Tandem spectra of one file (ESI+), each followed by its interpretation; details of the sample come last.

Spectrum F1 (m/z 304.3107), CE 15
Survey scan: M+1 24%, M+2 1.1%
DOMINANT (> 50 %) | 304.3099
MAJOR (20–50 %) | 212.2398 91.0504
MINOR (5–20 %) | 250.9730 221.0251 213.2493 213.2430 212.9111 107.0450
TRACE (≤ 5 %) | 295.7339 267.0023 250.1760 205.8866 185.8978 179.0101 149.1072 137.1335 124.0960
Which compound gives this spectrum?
Neutral losses: C3H9NO2 to 213.2493. RT = 100 s

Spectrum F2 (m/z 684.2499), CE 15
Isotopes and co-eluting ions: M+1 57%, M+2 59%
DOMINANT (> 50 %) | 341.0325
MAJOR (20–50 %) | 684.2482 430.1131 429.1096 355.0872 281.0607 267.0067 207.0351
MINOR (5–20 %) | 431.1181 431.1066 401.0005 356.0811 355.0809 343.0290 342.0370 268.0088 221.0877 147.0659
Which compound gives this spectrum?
Formula candidates: C31H42NO16+ (97% of fragment height). RT = 100 s

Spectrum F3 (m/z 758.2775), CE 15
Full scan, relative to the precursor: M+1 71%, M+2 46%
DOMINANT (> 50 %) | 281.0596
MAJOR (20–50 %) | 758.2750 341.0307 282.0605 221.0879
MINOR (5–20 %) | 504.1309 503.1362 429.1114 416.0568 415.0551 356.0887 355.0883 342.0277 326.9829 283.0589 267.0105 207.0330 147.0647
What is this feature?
Formula candidates: C41H44NO13+ (100% of fragment height). RT = 104 s

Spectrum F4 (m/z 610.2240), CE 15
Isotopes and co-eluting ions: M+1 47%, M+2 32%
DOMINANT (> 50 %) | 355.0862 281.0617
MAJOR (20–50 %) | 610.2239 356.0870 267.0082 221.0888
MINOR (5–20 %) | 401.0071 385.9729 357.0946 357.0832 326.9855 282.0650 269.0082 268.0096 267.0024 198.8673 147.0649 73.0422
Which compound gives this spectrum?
Formula candidates: C25H41NO14P+ (86% of fragment height); C30H37NNaO11+ (89% of fragment height); C32H36NO11+ (86% of fragment height). Under C25H41NO14P+: main product ions: 401.0071 C11H14O14P+, 385.9729 C9H9NO14P+, 357.0946 C12H22O10P+, 357.0832 C15H17O10+, 267.0024 C11H8O6P+, 147.0649 C6H11O4+. RT = 106 s

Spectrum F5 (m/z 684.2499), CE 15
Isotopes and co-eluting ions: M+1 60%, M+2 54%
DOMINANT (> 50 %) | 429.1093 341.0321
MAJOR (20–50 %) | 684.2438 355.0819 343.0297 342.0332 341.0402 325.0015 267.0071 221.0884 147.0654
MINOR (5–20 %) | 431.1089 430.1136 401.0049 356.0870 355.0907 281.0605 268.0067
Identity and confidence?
Formula candidates: C31H42NO16+ (100% of fragment height). RT = 107 s

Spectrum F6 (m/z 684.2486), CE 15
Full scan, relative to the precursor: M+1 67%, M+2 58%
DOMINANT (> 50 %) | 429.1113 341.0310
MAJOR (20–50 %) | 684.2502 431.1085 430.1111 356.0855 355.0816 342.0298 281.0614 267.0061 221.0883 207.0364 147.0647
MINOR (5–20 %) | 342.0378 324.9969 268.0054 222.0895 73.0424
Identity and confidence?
Formula candidates: C31H42NO16+ (96% of fragment height). RT = 109 s

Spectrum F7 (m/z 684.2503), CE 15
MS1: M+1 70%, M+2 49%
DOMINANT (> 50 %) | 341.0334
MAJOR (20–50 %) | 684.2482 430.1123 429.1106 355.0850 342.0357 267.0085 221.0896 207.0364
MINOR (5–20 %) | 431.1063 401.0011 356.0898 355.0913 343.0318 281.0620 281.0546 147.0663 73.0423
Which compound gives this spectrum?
Formula candidates: C31H42NO16+ (95% of fragment height). RT = 113 s

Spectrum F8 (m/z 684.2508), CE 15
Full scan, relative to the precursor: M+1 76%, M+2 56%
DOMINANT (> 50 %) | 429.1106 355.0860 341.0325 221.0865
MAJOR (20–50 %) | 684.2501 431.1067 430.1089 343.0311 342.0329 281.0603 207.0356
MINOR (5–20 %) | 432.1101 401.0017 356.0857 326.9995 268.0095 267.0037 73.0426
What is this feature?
Unknown. RT = 118 s

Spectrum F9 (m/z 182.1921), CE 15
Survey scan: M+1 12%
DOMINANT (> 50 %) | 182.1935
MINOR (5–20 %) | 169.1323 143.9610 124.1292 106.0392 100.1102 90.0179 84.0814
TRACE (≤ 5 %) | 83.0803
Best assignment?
Fragments with one fitting formula: 84.0814 C5H10N+. Possible markers: 84.0814 (lysine or pipecolate immonium). RT = 118 s

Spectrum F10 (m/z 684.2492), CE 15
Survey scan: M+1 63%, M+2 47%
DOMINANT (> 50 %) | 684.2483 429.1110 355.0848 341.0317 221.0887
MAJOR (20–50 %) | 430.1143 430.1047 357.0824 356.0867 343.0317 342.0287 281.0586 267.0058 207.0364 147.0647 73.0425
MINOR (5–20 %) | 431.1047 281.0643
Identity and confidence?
Formula candidates: C31H42NO16+ (95% of fragment height). RT = 119 s

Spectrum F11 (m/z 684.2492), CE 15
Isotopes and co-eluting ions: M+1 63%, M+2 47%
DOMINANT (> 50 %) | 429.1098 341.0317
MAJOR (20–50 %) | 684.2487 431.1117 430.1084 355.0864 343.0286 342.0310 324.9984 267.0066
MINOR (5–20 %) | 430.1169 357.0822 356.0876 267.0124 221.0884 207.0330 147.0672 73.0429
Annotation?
Formula candidates: C31H42NO16+ (96% of fragment height). RT = 120 s

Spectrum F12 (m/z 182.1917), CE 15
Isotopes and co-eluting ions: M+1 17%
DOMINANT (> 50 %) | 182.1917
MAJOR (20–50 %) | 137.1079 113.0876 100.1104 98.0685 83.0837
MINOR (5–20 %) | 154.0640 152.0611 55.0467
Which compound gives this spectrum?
Not annotated. RT = 120 s

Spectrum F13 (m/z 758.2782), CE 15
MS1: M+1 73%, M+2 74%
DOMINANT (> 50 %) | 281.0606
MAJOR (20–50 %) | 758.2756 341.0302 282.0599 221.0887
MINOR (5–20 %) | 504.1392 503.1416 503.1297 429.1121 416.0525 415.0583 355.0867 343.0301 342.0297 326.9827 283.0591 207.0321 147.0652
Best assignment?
Formula candidates: C41H44NO13+ (100% of fragment height). RT = 121 s

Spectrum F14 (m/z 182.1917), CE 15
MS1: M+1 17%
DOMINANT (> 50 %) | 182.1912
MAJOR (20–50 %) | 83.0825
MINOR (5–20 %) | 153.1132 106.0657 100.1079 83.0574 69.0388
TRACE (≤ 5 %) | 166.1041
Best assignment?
Tentative composition C12H24N+. RT = 121 s

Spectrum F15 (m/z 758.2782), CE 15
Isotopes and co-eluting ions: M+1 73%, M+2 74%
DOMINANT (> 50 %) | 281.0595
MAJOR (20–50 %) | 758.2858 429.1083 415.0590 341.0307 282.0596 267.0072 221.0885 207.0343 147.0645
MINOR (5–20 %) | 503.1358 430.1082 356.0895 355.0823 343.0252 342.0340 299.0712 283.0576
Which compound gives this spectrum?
Formula candidates: C41H44NO13+ (97% of fragment height). RT = 122 s

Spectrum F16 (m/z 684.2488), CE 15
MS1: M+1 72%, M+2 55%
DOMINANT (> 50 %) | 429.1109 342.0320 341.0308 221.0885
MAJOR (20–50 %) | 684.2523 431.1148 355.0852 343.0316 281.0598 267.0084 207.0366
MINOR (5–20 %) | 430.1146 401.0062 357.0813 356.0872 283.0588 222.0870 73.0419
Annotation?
Formula candidates: C31H42NO16+ (91% of fragment height). RT = 123 s

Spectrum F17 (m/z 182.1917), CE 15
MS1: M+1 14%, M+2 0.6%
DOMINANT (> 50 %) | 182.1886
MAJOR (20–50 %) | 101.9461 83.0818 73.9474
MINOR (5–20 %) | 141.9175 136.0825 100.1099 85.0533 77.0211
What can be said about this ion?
Tentative composition C12H24N+. RT = 123 s

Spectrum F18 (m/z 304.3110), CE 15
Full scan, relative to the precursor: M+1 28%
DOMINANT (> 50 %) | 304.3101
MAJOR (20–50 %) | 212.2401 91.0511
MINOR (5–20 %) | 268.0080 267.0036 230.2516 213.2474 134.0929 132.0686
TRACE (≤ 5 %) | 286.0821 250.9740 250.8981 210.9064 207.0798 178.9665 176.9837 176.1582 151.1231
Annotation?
Neutral losses: C3H9NO2 to 213.2474. RT = 126 s

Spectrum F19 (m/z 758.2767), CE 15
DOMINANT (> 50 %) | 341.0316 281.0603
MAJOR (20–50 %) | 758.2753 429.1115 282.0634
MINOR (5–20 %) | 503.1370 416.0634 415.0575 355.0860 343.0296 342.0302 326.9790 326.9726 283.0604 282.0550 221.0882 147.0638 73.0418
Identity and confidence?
Unassigned. RT = 127 s

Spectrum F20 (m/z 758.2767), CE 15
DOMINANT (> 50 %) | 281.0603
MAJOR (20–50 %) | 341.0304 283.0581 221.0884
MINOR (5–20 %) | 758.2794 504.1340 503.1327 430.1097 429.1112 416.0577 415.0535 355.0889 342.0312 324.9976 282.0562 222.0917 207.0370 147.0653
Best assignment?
No confident match or formula. RT = 127 s

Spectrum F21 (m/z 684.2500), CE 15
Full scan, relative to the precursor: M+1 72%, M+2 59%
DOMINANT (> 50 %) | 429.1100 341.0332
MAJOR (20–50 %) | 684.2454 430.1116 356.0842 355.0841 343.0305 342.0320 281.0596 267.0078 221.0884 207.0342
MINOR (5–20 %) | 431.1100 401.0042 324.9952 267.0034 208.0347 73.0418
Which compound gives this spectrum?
Formula candidates: C31H42NO16+ (90% of fragment height). RT = 130 s

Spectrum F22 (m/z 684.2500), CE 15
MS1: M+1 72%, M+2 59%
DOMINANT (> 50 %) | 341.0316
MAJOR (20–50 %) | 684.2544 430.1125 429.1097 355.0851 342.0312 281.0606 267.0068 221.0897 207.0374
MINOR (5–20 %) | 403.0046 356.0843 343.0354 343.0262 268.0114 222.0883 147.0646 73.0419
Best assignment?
Formula candidates: C31H42NO16+ (90% of fragment height). RT = 131 s

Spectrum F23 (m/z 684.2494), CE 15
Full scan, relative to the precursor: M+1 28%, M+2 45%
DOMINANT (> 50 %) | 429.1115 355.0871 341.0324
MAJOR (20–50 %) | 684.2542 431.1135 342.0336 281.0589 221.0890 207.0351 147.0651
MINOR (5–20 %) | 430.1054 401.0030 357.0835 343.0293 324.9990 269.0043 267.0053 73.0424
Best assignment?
Formula candidates: C31H42NO16+ (94% of fragment height). RT = 133 s

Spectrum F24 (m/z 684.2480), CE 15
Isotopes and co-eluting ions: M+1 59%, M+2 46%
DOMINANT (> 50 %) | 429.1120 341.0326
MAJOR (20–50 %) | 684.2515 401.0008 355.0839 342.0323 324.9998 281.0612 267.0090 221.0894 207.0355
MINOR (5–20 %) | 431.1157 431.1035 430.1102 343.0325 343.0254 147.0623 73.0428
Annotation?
Formula candidates: C31H42NO16+ (93% of fragment height). RT = 134 s

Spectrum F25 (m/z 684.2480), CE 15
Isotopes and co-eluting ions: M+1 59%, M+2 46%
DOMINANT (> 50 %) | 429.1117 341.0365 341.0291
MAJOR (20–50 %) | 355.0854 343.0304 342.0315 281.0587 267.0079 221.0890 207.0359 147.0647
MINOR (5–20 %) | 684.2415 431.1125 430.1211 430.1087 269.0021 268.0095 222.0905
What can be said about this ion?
Formula candidates: C31H42NO16+ (97% of fragment height). RT = 135 s

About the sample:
Instrument: Waters SYNAPT G2-S
